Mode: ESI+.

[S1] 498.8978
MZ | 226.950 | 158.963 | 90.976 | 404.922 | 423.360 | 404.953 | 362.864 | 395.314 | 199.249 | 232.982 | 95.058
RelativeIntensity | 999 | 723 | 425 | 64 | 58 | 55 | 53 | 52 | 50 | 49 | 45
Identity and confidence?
Likely salt cluster ion: C7H3O10F6Na6+. tR 0.2 min. Collision energy 27.

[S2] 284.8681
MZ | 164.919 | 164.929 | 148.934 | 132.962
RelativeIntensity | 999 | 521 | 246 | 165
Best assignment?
Likely inorganic or metal-containing ion. This scan alone may not settle the call. The spectrum may be mixed. tR 0.2 min. Collision energy 27.

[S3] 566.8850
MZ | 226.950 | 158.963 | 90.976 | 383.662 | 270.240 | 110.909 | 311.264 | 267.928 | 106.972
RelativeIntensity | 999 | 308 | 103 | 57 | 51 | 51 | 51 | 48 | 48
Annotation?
Likely inorganic or metal-containing ion. tR 0.2 min. Collision energy 27.

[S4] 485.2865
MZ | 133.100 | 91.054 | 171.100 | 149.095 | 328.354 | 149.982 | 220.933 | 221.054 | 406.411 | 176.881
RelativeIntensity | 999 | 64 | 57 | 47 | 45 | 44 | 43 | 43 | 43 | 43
label | C10H13+ | C7H7+ | C9H15O3+ | C10H13O+ | - | - | - | - | - | -
What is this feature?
Likely CCCc1ccc(C2OC(C(O)CO)C3OC(c4ccc(CCC)cc4)OC(CCC)C3O2)cc1 or a close isomer (C29H40O6, [M+H]+). Class: Benzene and substituted derivatives. tR 0.2 min. Collision energy 27.
Candidates for C29H40O6 [M+H]+, with the chance of each: CCCc1ccc(C2OC(C(O)CO)C3OC(c4ccc(CCC)cc4)OC(CCC)C3O2)cc1 (41%) | other (59%)

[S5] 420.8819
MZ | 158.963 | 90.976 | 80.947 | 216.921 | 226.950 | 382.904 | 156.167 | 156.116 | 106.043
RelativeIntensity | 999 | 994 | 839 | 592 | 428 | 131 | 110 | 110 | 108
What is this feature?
Likely inorganic or metal-containing ion. tR 0.2 min. Collision energy 27.

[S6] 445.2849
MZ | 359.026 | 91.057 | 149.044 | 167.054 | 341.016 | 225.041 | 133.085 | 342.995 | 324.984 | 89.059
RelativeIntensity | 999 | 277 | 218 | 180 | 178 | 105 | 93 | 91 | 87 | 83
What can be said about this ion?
Likely siloxane background ion. The spectrum may be mixed. tR 0.3 min. Collision energy 27.

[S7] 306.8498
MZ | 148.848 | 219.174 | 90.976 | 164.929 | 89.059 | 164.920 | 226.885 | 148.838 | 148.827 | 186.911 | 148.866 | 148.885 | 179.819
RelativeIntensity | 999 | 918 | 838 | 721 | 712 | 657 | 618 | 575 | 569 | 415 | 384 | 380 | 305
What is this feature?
Likely inorganic or metal-containing ion. The spectrum may be mixed. tR 0.3 min. Collision energy 27.

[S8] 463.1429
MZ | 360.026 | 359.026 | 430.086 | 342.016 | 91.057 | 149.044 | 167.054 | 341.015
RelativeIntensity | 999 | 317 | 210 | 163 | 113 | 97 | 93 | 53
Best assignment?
Likely siloxane background ion. This scan alone may not settle the call. tR 0.3 min. Collision energy 27.

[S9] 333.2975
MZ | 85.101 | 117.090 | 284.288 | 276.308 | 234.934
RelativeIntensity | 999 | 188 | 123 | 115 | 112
label | C6H13+ | C6H13O2+ | - | - | -
Which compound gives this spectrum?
Ion C19H41O4+, likely [M+H]+ of C19H40O4; structure open. This scan alone may not settle the call. tR 0.3 min. Collision energy 27.

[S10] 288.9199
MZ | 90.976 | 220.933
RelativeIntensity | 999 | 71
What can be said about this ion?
Likely inorganic or metal-containing ion. tR 0.3 min. Collision energy 27.

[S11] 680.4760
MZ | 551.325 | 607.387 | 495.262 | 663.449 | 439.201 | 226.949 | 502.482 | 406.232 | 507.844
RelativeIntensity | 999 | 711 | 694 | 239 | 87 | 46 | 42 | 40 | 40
label | C34H48O4P+ | C38H56O4P+ loss of C4H11N | C30H40O4P+ | C42H64O4P+ loss of NH3 | C26H32O4P+ | - | - | - | -
Identity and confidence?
Likely Tris(2,4-di-tert-butylphenyl)phosphate, CC(C)(C)c1ccc(OP(=O)(Oc2ccc(C(C)(C)C)cc2C(C)(C)C)Oc2ccc(C(C)(C)C)cc2C(C)(C)C)c(C(C)(C)C)c1 or a close isomer (C42H63O4P, [M+NH4]+). Class: Organic phosphoric acids and derivatives. tR 0.3 min. Collision energy 27.
Candidates for C42H63O4P [M+NH4]+, with the chance of each: Tris(2,4-di-tert-butylphenyl)phosphate, CC(C)(C)c1ccc(OP(=O)(Oc2ccc(C(C)(C)C)cc2C(C)(C)C)Oc2ccc(C(C)(C)C)cc2C(C)(C)C)c(C(C)(C)C)c1 (35%) | tris(3,5-ditert-butylphenyl) phosphate, CC(C)(C)c1cc(OP(=O)(Oc2cc(C(C)(C)C)cc(C(C)(C)C)c2)Oc2cc(C(C)(C)C)cc(C(C)(C)C)c2)cc(C(C)(C)C)c1 (4%) | other (61%)

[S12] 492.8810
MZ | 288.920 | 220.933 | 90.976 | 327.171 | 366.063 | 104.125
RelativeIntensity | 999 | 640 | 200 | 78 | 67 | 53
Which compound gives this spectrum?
Likely inorganic or metal-containing ion. tR 0.3 min. Collision energy 27.

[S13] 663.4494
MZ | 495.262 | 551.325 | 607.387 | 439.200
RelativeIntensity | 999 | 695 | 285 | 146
label | C30H40O4P+ | C34H48O4P+ | C38H56O4P+ loss of C4H8 | C26H32O4P+
Identity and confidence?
Likely Tris(2,4-di-tert-butylphenyl)phosphate, CC(C)(C)c1ccc(OP(=O)(Oc2ccc(C(C)(C)C)cc2C(C)(C)C)Oc2ccc(C(C)(C)C)cc2C(C)(C)C)c(C(C)(C)C)c1 or a close isomer (C42H63O4P, [M+H]+). Class: Organic phosphoric acids and derivatives. tR 0.3 min. Collision energy 27.
Candidates for C42H63O4P [M+H]+, with the chance of each: Tris(2,4-di-tert-butylphenyl)phosphate, CC(C)(C)c1ccc(OP(=O)(Oc2ccc(C(C)(C)C)cc2C(C)(C)C)Oc2ccc(C(C)(C)C)cc2C(C)(C)C)c(C(C)(C)C)c1 (40%) | tris(3,5-ditert-butylphenyl) phosphate, CC(C)(C)c1cc(OP(=O)(Oc2cc(C(C)(C)C)cc(C(C)(C)C)c2)Oc2cc(C(C)(C)C)cc(C(C)(C)C)c2)cc(C(C)(C)C)c1 (4%) | other (56%)

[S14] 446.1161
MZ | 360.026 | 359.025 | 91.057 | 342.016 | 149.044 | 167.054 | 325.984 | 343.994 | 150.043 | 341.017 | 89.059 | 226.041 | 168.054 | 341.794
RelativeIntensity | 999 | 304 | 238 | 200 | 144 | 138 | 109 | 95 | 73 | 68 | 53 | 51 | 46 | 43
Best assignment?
By mass alone: 89.059 C4H9O2+. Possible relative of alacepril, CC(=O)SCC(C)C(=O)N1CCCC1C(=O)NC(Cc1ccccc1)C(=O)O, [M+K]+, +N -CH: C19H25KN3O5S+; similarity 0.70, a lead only. tR 0.3 min. Collision energy 27.

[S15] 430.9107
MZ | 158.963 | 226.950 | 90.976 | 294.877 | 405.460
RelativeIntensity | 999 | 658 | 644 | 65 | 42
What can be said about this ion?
Likely inorganic or metal-containing ion. tR 0.3 min. Collision energy 27.

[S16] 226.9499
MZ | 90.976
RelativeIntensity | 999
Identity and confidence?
Likely salt cluster ion: C3HO4F3Na3+. tR 0.3 min. Collision energy 27.

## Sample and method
Organism or sample type: Helicoverpa armigera
Acquired on: Thermo Fusion Tribrid Orbitrap
This injection: method: positive mode; medium: artificial diet; material: whole larvae; treatment: artificial diet with rCanPI-7 protease inhibitor; time: late response (48 h); sample source: Late
Title: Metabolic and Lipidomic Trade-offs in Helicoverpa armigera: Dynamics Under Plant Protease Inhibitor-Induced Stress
